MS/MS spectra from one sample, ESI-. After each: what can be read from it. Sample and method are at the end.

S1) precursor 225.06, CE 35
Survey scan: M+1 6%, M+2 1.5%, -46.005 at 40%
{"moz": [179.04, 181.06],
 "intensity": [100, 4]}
Best ion formula, uncertain: C7H13O8-. Another ion of the same compound would help confirm this. Observed at 15.2 min.

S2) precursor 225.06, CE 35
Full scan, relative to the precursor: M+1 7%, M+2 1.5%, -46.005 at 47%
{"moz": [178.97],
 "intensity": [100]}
Best ion formula, uncertain: C7H13O8-. Another ion of the same compound would help confirm this. Observed at 15.3 min.

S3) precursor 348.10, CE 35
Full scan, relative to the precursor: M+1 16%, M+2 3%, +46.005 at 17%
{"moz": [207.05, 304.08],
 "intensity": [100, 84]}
Likely Ampicillin, CC1(C)SC2C(NC(=O)C(N)c3ccccc3)C(=O)N2C1C(=O)O or a close isomer (C16H19N3O4S, [M-H]-). A better scan would help confirm this. Confidence 0.75. Observed at 15.3 min.
Ranked candidates for C16H19N3O4S [M-H]-: Ampicillin, CC1(C)SC2C(NC(=O)C(N)c3ccccc3)C(=O)N2C1C(=O)O (0.16); none of these (0.84)

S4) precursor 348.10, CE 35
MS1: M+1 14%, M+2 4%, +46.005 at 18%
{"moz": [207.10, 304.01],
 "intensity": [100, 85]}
Tentatively Ampicillin, CC1(C)SC2C(NC(=O)C(N)c3ccccc3)C(=O)N2C1C(=O)O or a related isomer (C16H19N3O4S, [M-H]-). A better scan would help confirm this. Confidence 0.54. Observed at 15.0 min.
Ranked candidates for C16H19N3O4S [M-H]-: Ampicillin, CC1(C)SC2C(NC(=O)C(N)c3ccccc3)C(=O)N2C1C(=O)O (0.54); Penicillin T, CC1(C)SC2C(NC(=O)Cc3ccc(N)cc3)C(=O)N2C1C(=O)O (0.03); none of these (0.43)

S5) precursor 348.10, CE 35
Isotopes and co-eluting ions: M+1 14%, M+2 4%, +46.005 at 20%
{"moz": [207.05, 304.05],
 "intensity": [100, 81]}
Tentatively Ampicillin, CC1(C)SC2C(NC(=O)C(N)c3ccccc3)C(=O)N2C1C(=O)O or a related isomer (C16H19N3O4S, [M-H]-). A better scan would help confirm this. Confidence 0.54. Observed at 14.9 min.
Ranked candidates for C16H19N3O4S [M-H]-: Ampicillin, CC1(C)SC2C(NC(=O)C(N)c3ccccc3)C(=O)N2C1C(=O)O (0.54); Penicillin T, CC1(C)SC2C(NC(=O)Cc3ccc(N)cc3)C(=O)N2C1C(=O)O (0.03); none of these (0.43)

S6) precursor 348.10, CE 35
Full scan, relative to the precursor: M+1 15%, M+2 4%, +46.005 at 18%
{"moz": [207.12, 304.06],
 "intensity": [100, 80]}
Best ion formula, uncertain: C16H18N3O4S-. A better scan would help confirm this. Observed at 15.0 min.

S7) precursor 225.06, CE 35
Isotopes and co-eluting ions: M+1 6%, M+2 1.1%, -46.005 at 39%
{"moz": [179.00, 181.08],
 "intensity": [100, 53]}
Best ion formula, uncertain: C7H13O8-. Another ion of the same compound would help confirm this. Observed at 15.0 min.

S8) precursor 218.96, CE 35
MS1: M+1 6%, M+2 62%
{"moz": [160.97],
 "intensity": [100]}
Composition C8H5Cl2O3-; not identified further. A better scan would help confirm this. Observed at 14.9 min.

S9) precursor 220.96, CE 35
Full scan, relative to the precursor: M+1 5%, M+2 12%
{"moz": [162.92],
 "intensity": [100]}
Best ion formula, uncertain: C8H5Cl2O3-. What was isolated is the M+2 isotope of that ion. Observed at 15.0 min.

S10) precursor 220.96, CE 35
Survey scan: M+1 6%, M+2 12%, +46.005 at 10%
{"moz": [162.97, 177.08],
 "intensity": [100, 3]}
Best ion formula, uncertain: C8H5Cl2O3-. What was isolated is the M+2 isotope of that ion. Observed at 14.9 min.

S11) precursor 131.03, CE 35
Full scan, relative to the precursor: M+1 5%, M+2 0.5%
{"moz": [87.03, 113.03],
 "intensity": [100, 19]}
Best ion formula, uncertain: C5H7O4-. Observed at 15.5 min.

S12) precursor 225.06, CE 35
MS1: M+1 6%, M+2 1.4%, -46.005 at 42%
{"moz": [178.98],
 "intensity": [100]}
Best ion formula, uncertain: C7H13O8-. Another ion of the same compound would help confirm this. Observed at 15.2 min.

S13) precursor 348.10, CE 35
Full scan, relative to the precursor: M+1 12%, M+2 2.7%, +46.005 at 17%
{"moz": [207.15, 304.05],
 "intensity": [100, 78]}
Best ion formula, uncertain: C16H18N3O4S-. A better scan would help confirm this. Observed at 15.4 min.

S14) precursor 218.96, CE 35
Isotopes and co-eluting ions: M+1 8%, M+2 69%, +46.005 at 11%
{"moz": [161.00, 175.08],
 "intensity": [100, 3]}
Best ion formula, uncertain: C8H5Cl2O3-. A better scan would help confirm this. Observed at 15.4 min.

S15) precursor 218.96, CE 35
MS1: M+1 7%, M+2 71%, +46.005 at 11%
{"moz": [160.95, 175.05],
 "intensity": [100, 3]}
Composition C8H5Cl2O3-; not identified further. A better scan would help confirm this. Observed at 15.0 min.

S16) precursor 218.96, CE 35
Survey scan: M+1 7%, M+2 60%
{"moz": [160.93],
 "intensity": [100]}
Best ion formula, uncertain: C8H5Cl2O3-. A better scan would help confirm this. Observed at 15.3 min.

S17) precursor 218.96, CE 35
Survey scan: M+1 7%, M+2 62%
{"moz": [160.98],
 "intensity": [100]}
Best ion formula, uncertain: C8H5Cl2O3-. Observed at 15.3 min.

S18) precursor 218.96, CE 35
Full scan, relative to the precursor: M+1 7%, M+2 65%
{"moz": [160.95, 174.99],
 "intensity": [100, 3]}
Best ion formula, uncertain: C8H5Cl2O3-. A better scan would help confirm this. Observed at 15.4 min.

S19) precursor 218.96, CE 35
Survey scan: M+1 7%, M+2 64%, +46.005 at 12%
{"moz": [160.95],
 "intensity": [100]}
Composition C8H5Cl2O3-; not identified further. A better scan would help confirm this. Observed at 15.3 min.

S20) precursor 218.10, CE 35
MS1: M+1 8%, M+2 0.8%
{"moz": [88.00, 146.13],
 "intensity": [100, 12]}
Best ion formula, uncertain: C9H16NO5-. A better scan would help confirm this. Observed at 15.1 min.

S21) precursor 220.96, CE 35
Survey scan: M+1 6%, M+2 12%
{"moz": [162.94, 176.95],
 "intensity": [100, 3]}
[M-H]- of C8H6Cl2O3; best candidate, uncertain: 2,4-Dichlorophenoxyacetic acid, O=C(O)COc1ccc(Cl)cc1Cl. Likely class: Benzene and substituted derivatives. What was isolated is the M+2 isotope of that ion. Confidence 0.62. Observed at 14.9 min.

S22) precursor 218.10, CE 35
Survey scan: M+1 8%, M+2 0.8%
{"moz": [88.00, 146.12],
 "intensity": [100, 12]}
Best ion formula, uncertain: C9H16NO5-. A better scan would help confirm this. Observed at 15.1 min.

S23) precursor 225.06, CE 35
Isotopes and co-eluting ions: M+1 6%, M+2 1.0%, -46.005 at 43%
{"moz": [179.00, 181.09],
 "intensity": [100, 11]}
Best ion formula, uncertain: C7H13O8-. Another ion of the same compound would help confirm this. Observed at 15.2 min.

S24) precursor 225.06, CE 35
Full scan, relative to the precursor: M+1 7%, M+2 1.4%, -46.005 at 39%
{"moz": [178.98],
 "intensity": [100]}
Best ion formula, uncertain: C7H13O8-. Another ion of the same compound would help confirm this. Observed at 15.3 min.

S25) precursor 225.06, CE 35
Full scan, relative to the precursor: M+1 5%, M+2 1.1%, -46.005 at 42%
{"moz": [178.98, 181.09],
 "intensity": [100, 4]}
Best ion formula, uncertain: C7H13O8-. A better scan would help confirm this. Observed at 14.9 min.

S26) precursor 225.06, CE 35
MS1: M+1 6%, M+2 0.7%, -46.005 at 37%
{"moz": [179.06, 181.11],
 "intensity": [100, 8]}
Best ion formula, uncertain: C7H13O8-. Confidence 0.68. Observed at 15.2 min.

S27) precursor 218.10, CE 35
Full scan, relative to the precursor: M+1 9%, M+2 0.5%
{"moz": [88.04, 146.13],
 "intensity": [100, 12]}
Best ion formula, uncertain: C9H16NO5-. Observed at 15.2 min.

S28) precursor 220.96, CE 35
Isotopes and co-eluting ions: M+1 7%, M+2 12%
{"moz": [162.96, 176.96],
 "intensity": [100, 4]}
Composition C8H5Cl2O3-; not identified further. What was isolated is the M+2 isotope of that ion. Observed at 15.4 min.

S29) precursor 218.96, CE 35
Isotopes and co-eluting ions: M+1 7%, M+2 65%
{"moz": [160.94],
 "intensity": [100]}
Best ion formula, uncertain: C8H5Cl2O3-. A better scan would help confirm this. Observed at 15.3 min.

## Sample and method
Listed for the study as a whole: Jatropha curcas, blank sample
Acquired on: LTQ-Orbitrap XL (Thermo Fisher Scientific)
This injection: organism: Jatropha curcas; tissue: fruit; isolate: KDRI2022_SE15_JC0001
Title: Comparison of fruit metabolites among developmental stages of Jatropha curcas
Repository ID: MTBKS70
